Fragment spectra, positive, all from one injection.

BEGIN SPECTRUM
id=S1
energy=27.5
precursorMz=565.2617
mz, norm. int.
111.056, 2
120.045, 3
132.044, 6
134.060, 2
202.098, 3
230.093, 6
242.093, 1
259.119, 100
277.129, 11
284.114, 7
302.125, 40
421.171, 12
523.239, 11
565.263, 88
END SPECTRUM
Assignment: No confident formula. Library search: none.

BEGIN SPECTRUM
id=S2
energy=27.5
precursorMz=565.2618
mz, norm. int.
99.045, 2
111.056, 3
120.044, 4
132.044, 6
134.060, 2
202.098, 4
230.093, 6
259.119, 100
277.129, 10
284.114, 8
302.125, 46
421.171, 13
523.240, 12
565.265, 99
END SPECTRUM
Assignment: No confident formula. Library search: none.

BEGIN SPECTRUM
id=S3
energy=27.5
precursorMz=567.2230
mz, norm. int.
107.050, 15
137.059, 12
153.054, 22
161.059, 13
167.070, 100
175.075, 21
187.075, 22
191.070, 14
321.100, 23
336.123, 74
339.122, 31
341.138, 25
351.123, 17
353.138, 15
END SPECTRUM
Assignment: Tentative composition C31H35O10+. (p = 0.77).
Annotated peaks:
107.050: C7H7O+
137.059: C8H9O2+
153.054: C8H9O3+
161.059: C10H9O2+
167.070: C9H11O3+
175.075: C11H11O2+
187.075: C12H11O2+
191.070: C11H11O3+
339.122: C20H19O5+
341.138: C20H21O5+
351.123: C21H19O5+
353.138: C21H21O5+

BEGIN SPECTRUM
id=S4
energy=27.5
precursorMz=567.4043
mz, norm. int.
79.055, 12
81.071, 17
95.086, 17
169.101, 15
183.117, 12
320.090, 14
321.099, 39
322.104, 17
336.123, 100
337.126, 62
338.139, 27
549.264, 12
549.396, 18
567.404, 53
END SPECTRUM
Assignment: Tentative composition C36H55O5+. Much of the strong signal is not assigned to this ion.

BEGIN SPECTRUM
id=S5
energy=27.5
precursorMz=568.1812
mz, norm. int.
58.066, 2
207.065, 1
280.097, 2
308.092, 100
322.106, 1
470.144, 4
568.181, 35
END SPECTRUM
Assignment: Formula candidates: C29H30NO11+ (91% of fragment height). If C29H30NO11+: main product ions: 470.144 C24H24NO9+, 308.092 C18H14NO4+. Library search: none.

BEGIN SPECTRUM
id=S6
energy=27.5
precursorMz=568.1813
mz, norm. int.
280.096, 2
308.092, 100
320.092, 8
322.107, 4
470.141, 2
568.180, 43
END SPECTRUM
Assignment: Formula candidates: C29H30NO11+ (92% of fragment height). If C29H30NO11+: peaks explained: 322.107 C19H16NO4+, 320.092 C19H14NO4+, 308.092 C18H14NO4+. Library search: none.

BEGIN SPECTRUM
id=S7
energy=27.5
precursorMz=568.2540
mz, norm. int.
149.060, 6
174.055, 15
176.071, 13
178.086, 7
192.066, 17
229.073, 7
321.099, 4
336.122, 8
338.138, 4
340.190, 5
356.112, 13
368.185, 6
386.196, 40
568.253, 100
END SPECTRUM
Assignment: Tentative composition C31H38NO9+. (p = 0.62).
Annotated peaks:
149.060: C9H9O2+
174.055: C10H8NO2+
176.071: C10H10NO2+
178.086: C10H12NO2+
192.066: C10H10NO3+
229.073: C13H11NO3+•
336.122: C20H18NO4+
338.138: C20H20NO4+
340.190: C21H26NO3+
356.112: C19H18NO6+
368.185: C22H26NO4+
386.196: C22H28NO5+
568.253: C31H38NO9+ precursor

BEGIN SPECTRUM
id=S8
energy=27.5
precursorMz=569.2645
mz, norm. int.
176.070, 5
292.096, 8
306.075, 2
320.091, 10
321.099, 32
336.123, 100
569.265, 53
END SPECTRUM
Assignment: Tentative composition C34H37N2O6+. (p = 0.80).
Annotated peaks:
176.070: C10H10NO2+
292.096: C18H14NO3+
320.091: C19H14NO4+
321.099: C19H15NO4+•
336.123: C20H18NO4+
569.265: C34H37N2O6+ precursor

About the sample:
Study organism: Coptis chinensis
Instrument: Q Exactive
Study: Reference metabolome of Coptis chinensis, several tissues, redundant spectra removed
